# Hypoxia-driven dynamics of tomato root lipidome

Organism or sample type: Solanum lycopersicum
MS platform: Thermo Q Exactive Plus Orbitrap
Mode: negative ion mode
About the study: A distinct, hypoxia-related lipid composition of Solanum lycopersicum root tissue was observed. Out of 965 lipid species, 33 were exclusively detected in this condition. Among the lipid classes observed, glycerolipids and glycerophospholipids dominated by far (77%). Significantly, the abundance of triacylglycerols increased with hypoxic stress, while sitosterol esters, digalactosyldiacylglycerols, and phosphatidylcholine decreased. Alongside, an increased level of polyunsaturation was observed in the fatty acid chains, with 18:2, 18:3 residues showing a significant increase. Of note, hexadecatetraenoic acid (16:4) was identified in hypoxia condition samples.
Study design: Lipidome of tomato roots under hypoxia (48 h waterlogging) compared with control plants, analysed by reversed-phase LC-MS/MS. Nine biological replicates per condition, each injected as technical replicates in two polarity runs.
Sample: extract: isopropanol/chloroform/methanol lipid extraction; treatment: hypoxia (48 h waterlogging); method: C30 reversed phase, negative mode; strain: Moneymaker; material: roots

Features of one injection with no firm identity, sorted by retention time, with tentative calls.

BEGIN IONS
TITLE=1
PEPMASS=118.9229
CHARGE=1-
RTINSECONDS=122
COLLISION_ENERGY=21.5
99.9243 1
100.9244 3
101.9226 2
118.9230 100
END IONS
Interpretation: Likely inorganic or metal-containing ion.

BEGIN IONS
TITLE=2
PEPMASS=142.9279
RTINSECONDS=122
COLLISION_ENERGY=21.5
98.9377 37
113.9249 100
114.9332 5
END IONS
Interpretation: Likely inorganic or metal-containing ion. A better scan would help confirm this.

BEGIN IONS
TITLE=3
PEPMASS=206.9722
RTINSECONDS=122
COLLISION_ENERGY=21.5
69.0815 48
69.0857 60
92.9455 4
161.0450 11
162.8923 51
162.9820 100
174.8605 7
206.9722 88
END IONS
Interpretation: Likely inorganic or metal-containing ion.

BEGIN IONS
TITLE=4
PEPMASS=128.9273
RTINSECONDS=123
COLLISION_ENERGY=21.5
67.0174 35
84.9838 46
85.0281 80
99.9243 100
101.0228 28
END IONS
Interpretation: Likely inorganic or metal-containing ion. The spectrum may be mixed.

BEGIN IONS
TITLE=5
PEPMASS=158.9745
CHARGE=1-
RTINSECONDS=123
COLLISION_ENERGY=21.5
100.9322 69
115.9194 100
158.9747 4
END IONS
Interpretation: Likely inorganic or metal-containing ion.

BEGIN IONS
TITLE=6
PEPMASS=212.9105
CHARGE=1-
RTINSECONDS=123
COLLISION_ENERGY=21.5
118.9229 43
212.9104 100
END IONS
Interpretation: Likely inorganic or metal-containing ion.

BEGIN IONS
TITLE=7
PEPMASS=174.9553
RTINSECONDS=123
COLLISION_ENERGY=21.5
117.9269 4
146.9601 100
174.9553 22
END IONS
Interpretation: Likely inorganic or metal-containing ion.

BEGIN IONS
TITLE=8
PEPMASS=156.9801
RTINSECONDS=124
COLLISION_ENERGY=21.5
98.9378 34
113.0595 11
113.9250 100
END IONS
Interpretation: Likely inorganic or metal-containing ion.

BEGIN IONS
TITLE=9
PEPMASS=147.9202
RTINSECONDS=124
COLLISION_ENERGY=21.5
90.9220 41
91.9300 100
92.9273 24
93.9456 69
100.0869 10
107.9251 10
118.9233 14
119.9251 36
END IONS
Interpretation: Likely inorganic or metal-containing ion.

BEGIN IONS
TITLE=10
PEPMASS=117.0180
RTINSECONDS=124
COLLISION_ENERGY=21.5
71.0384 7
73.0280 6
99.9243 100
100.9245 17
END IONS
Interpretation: Likely inorganic or metal-containing ion. The spectrum may be mixed.

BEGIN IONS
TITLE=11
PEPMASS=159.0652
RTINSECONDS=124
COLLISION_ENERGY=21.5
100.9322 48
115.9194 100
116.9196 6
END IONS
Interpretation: Likely inorganic or metal-containing ion. The spectrum may be mixed.

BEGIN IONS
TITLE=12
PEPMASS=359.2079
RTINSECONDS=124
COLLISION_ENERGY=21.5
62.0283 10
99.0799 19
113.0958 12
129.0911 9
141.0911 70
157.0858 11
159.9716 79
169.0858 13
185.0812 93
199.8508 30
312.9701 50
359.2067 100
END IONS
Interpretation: Tentative composition C18H31O7-. The spectrum may be mixed.

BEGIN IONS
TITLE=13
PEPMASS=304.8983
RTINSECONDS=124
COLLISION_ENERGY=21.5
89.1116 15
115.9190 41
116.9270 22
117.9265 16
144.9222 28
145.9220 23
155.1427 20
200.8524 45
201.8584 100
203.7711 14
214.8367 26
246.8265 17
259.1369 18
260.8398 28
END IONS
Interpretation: Likely inorganic or metal-containing ion. A better scan would help confirm this.

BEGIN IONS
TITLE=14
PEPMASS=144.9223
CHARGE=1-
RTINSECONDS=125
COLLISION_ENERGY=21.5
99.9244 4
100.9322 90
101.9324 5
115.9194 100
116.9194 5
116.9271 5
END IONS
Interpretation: Likely inorganic or metal-containing ion.

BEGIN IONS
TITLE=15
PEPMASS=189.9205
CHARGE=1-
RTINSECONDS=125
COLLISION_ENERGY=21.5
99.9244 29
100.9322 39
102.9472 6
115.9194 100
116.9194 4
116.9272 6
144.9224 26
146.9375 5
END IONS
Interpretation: Likely inorganic or metal-containing ion.

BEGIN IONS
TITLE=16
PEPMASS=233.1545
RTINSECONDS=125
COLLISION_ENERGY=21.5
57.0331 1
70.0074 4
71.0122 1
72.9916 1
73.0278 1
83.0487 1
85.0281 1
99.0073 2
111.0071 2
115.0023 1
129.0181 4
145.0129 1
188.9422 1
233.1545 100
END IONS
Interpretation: Tentative composition C15H21O2-. Possibly formed in the source.

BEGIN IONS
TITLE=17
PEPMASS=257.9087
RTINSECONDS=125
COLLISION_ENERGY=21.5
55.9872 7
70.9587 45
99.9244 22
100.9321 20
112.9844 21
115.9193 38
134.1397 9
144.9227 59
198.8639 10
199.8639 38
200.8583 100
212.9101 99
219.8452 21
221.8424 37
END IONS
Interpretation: Likely inorganic or metal-containing ion.

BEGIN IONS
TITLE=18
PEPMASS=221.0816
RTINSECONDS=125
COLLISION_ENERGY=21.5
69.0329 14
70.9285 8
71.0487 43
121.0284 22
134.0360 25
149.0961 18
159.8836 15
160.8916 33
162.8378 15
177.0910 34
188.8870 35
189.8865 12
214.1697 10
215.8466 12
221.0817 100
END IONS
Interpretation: [M-H]- of C12H14O4; best candidate, uncertain: Monobutyl phthalate, CCCCOC(=O)c1ccccc1C(=O)O. The spectrum may be mixed.

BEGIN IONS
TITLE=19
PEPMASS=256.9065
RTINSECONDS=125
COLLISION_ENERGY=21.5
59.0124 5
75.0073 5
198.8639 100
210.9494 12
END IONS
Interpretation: Likely inorganic or metal-containing ion. A better scan would help confirm this.
